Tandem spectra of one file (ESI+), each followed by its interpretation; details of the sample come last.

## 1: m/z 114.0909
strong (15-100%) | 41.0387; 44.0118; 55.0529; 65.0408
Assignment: Ion formula C6H12NO+; adduct and structure open. RT = 655 s

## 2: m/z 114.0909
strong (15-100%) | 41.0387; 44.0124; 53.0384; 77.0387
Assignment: [M+H]+ of C6H11NO; a weak lead is Caprolactam, OC1=NCCCCC1 or something close to it. RT = 657 s.
Possible structures for C6H11NO [M+H]+ (probability): Caprolactam, OC1=NCCCCC1 0.37 | Cyclohexanone oxime, ON=C1CCCCC1 0.07 | none of these 0.56

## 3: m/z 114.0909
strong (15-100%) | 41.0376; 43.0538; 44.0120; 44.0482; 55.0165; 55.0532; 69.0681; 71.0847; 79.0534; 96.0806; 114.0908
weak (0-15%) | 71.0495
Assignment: [M+H]+ of C6H11NO, probably Caprolactam, OC1=NCCCCC1. Likely class: Lactams. A better scan would help confirm this. RT = 659 s.
Possible structures for C6H11NO [M+H]+ (probability): Caprolactam, OC1=NCCCCC1 0.75 | none of these 0.25

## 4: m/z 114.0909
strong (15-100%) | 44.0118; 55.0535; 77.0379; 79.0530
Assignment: Assigned ions: 79.0530 C6H7+, 55.0535 C4H7+. Ion formula C6H12NO+; adduct and structure open. RT = 661 s

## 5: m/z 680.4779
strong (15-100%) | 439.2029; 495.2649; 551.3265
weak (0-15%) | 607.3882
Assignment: [M+NH4]+ of C42H63O4P; a weak lead is Tris(2,4-di-tert-butylphenyl)phosphate, CC(C)(C)c1ccc(OP(=O)(Oc2ccc(C(C)(C)C)cc2C(C)(C)C)Oc2ccc(C(C)(C)C)cc2C(C)(C)C)c(C(C)(C)C)c1 or something close to it. RT = 663 s.
Possible structures for C42H63O4P [M+NH4]+ (probability): Tris(2,4-di-tert-butylphenyl)phosphate, CC(C)(C)c1ccc(OP(=O)(Oc2ccc(C(C)(C)C)cc2C(C)(C)C)Oc2ccc(C(C)(C)C)cc2C(C)(C)C)c(C(C)(C)C)c1 0.47 | tris(3,5-ditert-butylphenyl) phosphate, CC(C)(C)c1cc(OP(=O)(Oc2cc(C(C)(C)C)cc(C(C)(C)C)c2)Oc2cc(C(C)(C)C)cc(C(C)(C)C)c2)cc(C(C)(C)C)c1 0.03 | none of these 0.50

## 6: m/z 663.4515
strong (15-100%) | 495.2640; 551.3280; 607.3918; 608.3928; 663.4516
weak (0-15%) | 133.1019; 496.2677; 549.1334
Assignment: [M+H]+ of C42H63O4P, probably Tris(2,4-di-tert-butylphenyl)phosphate, CC(C)(C)c1ccc(OP(=O)(Oc2ccc(C(C)(C)C)cc2C(C)(C)C)Oc2ccc(C(C)(C)C)cc2C(C)(C)C)c(C(C)(C)C)c1. Likely class: Organic phosphoric acids and derivatives. A better scan would help confirm this. RT = 665 s.
Possible structures for C42H63O4P [M+H]+ (probability): Tris(2,4-di-tert-butylphenyl)phosphate, CC(C)(C)c1ccc(OP(=O)(Oc2ccc(C(C)(C)C)cc2C(C)(C)C)Oc2ccc(C(C)(C)C)cc2C(C)(C)C)c(C(C)(C)C)c1 0.77 | tris(3,5-ditert-butylphenyl) phosphate, CC(C)(C)c1cc(OP(=O)(Oc2cc(C(C)(C)C)cc(C(C)(C)C)c2)Oc2cc(C(C)(C)C)cc(C(C)(C)C)c2)cc(C(C)(C)C)c1 0.03 | none of these 0.20

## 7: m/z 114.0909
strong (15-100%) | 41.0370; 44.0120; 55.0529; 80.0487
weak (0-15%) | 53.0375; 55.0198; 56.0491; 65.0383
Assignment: [M+H]+ of C6H11NO, probably Caprolactam, OC1=NCCCCC1. Likely class: Lactams. RT = 666 s.
Possible structures for C6H11NO [M+H]+ (probability): Caprolactam, OC1=NCCCCC1 0.81 | hex-5-enamide, C=CCCCC(N)=O 0.05 | none of these 0.14

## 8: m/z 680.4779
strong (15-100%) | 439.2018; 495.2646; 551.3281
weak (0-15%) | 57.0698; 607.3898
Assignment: [M+NH4]+ of C42H63O4P; a weak lead is Tris(2,4-di-tert-butylphenyl)phosphate, CC(C)(C)c1ccc(OP(=O)(Oc2ccc(C(C)(C)C)cc2C(C)(C)C)Oc2ccc(C(C)(C)C)cc2C(C)(C)C)c(C(C)(C)C)c1 or something close to it. RT = 667 s.
Possible structures for C42H63O4P [M+NH4]+ (probability): Tris(2,4-di-tert-butylphenyl)phosphate, CC(C)(C)c1ccc(OP(=O)(Oc2ccc(C(C)(C)C)cc2C(C)(C)C)Oc2ccc(C(C)(C)C)cc2C(C)(C)C)c(C(C)(C)C)c1 0.43 | tris(3,5-ditert-butylphenyl) phosphate, CC(C)(C)c1cc(OP(=O)(Oc2cc(C(C)(C)C)cc(C(C)(C)C)c2)Oc2cc(C(C)(C)C)cc(C(C)(C)C)c2)cc(C(C)(C)C)c1 0.05 | none of these 0.52

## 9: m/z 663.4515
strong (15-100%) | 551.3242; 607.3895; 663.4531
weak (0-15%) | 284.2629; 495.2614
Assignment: [M+H]+ of C42H63O4P, probably Tris(2,4-di-tert-butylphenyl)phosphate, CC(C)(C)c1ccc(OP(=O)(Oc2ccc(C(C)(C)C)cc2C(C)(C)C)Oc2ccc(C(C)(C)C)cc2C(C)(C)C)c(C(C)(C)C)c1. Likely class: Organic phosphoric acids and derivatives. A better scan would help confirm this. RT = 667 s.
Possible structures for C42H63O4P [M+H]+ (probability): Tris(2,4-di-tert-butylphenyl)phosphate, CC(C)(C)c1ccc(OP(=O)(Oc2ccc(C(C)(C)C)cc2C(C)(C)C)Oc2ccc(C(C)(C)C)cc2C(C)(C)C)c(C(C)(C)C)c1 0.82 | none of these 0.18

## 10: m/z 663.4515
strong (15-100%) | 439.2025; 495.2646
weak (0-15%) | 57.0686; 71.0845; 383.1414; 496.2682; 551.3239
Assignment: [M+H]+ of C42H63O4P, probably Tris(2,4-di-tert-butylphenyl)phosphate, CC(C)(C)c1ccc(OP(=O)(Oc2ccc(C(C)(C)C)cc2C(C)(C)C)Oc2ccc(C(C)(C)C)cc2C(C)(C)C)c(C(C)(C)C)c1. Likely class: Organic phosphoric acids and derivatives. A better scan would help confirm this. RT = 668 s.
Possible structures for C42H63O4P [M+H]+ (probability): Tris(2,4-di-tert-butylphenyl)phosphate, CC(C)(C)c1ccc(OP(=O)(Oc2ccc(C(C)(C)C)cc2C(C)(C)C)Oc2ccc(C(C)(C)C)cc2C(C)(C)C)c(C(C)(C)C)c1 0.77 | tris(3,5-ditert-butylphenyl) phosphate, CC(C)(C)c1cc(OP(=O)(Oc2cc(C(C)(C)C)cc(C(C)(C)C)c2)Oc2cc(C(C)(C)C)cc(C(C)(C)C)c2)cc(C(C)(C)C)c1 0.03 | none of these 0.20

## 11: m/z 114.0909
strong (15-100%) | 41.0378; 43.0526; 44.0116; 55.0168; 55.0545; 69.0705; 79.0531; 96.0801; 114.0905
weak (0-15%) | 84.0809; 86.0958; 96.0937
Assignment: [M+H]+ of C6H11NO, probably Caprolactam, OC1=NCCCCC1. Likely class: Lactams. A better scan would help confirm this. RT = 668 s.
Possible structures for C6H11NO [M+H]+ (probability): Caprolactam, OC1=NCCCCC1 0.75 | none of these 0.25

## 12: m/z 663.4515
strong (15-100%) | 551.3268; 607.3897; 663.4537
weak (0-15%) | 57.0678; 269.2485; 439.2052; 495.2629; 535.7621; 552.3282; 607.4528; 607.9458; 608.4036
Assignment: [M+H]+ of C42H63O4P, probably Tris(2,4-di-tert-butylphenyl)phosphate, CC(C)(C)c1ccc(OP(=O)(Oc2ccc(C(C)(C)C)cc2C(C)(C)C)Oc2ccc(C(C)(C)C)cc2C(C)(C)C)c(C(C)(C)C)c1. Likely class: Organic phosphoric acids and derivatives. A better scan would help confirm this. RT = 670 s.
Possible structures for C42H63O4P [M+H]+ (probability): Tris(2,4-di-tert-butylphenyl)phosphate, CC(C)(C)c1ccc(OP(=O)(Oc2ccc(C(C)(C)C)cc2C(C)(C)C)Oc2ccc(C(C)(C)C)cc2C(C)(C)C)c(C(C)(C)C)c1 0.82 | none of these 0.18

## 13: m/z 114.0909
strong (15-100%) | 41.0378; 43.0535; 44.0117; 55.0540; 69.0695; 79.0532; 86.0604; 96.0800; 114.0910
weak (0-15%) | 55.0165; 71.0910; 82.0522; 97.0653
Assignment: [M+H]+ of C6H11NO: Caprolactam, OC1=NCCCCC1. Likely class: Lactams. RT = 671 s.
Possible structures for C6H11NO [M+H]+ (probability): Caprolactam, OC1=NCCCCC1 0.93 | Cyclohexanone oxime, ON=C1CCCCC1 0.03 | none of these 0.04

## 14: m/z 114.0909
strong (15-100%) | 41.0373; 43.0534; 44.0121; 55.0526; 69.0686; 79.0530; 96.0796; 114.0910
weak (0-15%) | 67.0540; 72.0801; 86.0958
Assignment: Ion formula C6H12NO+; adduct and structure open. A better scan would help confirm this. RT = 675 s

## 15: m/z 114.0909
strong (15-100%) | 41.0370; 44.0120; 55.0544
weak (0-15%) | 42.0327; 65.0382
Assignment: [M+H]+ of C6H11NO, probably Caprolactam, OC1=NCCCCC1. Likely class: Lactams. RT = 676 s.
Possible structures for C6H11NO [M+H]+ (probability): Caprolactam, OC1=NCCCCC1 0.82 | hex-5-enamide, C=CCCCC(N)=O 0.05 | none of these 0.13

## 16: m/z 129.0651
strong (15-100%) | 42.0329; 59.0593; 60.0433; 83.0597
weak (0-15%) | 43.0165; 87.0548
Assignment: Tentative composition C5H9N2O2+. This spectrum alone may not be enough to confirm it. RT = 676 s

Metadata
Organism: Penicillium atrosanguineum
Acquired on: 6545 Q-TOF LC/MS
Preparation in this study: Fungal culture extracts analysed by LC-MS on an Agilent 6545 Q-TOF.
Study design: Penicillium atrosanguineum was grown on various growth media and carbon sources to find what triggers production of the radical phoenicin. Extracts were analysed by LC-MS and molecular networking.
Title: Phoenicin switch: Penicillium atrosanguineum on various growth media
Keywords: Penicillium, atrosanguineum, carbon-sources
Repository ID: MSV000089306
